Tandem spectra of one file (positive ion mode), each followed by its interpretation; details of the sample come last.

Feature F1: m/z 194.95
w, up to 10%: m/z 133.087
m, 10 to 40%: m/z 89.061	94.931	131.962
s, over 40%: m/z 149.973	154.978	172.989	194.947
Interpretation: Reads as inorganic or metal-containing ion. Eluted at 13.7 min.

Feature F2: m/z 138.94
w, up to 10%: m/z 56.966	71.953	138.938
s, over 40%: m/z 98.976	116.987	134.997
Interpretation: Reads as inorganic or metal-containing ion. Eluted at 13.7 min.

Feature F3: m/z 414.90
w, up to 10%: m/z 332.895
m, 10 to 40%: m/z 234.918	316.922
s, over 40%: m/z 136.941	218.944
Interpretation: Reads as inorganic or metal-containing ion. Eluted at 13.8 min.

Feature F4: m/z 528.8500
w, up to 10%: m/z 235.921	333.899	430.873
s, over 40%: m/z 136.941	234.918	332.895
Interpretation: Reads as inorganic or metal-containing ion. Eluted at 13.8 min.

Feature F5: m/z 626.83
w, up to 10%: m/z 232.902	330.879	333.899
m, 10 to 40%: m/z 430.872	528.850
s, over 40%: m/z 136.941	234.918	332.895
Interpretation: Reads as inorganic or metal-containing ion. Eluted at 13.8 min.

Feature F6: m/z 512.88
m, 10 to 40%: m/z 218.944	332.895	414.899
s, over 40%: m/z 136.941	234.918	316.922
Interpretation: Reads as inorganic or metal-containing ion. Eluted at 13.8 min.

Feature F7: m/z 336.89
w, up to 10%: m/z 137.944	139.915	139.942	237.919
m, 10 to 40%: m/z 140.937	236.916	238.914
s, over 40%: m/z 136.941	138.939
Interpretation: Reads as inorganic or metal-containing ion. Eluted at 13.8 min.

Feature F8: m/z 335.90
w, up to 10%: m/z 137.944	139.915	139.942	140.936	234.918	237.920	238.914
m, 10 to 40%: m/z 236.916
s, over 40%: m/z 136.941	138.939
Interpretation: Reads as inorganic or metal-containing ion. Eluted at 13.8 min.

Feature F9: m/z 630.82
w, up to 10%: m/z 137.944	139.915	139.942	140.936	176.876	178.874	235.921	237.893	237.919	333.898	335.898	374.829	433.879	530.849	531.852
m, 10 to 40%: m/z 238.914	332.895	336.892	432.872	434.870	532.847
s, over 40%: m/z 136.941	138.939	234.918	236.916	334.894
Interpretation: Reads as inorganic or metal-containing ion. Eluted at 13.8 min.

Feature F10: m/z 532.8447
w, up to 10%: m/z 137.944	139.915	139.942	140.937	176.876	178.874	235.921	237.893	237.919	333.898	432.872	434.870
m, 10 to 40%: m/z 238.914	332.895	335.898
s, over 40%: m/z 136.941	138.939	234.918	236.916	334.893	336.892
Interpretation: Reads as inorganic or metal-containing ion. Eluted at 13.8 min.

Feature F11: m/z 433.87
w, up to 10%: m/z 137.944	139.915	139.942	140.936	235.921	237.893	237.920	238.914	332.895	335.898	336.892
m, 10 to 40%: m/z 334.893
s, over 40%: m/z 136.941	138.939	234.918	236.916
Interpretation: Reads as inorganic or metal-containing ion. Eluted at 13.8 min.

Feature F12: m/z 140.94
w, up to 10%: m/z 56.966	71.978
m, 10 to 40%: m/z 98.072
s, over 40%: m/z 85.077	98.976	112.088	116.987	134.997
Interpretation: No confident formula. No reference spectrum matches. Eluted at 13.8 min.

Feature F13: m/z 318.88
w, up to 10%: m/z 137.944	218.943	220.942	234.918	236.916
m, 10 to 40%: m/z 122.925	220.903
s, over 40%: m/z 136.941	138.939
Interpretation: Reads as inorganic or metal-containing ion. Eluted at 13.9 min.

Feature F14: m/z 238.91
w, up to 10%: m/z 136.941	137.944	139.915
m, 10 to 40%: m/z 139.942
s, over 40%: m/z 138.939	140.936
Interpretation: Reads as inorganic or metal-containing ion. Eluted at 14.0 min.

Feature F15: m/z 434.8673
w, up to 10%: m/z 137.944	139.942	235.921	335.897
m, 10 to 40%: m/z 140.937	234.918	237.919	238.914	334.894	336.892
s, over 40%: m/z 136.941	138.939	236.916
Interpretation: Reads as inorganic or metal-containing ion. Eluted at 14.0 min.

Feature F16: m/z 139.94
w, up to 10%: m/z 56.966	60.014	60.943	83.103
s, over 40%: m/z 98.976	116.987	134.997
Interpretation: Reads as inorganic or metal-containing ion. Eluted at 14.0 min.

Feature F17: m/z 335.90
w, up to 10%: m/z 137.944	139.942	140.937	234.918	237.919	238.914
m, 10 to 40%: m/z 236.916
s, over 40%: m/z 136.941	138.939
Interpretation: Reads as inorganic or metal-containing ion. Eluted at 14.1 min.

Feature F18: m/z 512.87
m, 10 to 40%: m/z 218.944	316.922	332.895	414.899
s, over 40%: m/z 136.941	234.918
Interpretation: Reads as inorganic or metal-containing ion. Eluted at 14.1 min.

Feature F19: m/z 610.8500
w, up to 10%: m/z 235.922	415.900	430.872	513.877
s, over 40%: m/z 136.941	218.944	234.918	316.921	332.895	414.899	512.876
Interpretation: Reads as inorganic or metal-containing ion. Eluted at 14.1 min.

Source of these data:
Organism: Avena barbata
Acquired on: Q Exactive
Preparation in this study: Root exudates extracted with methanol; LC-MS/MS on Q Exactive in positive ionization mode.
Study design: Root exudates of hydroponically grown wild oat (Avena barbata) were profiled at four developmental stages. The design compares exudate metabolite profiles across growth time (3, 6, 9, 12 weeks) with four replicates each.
Method: positive mode, MS/MS, Q Exactive
Material: root exudate
Time: 12 weeks
Extract: methanol
Setting: hydroponic culture
Study: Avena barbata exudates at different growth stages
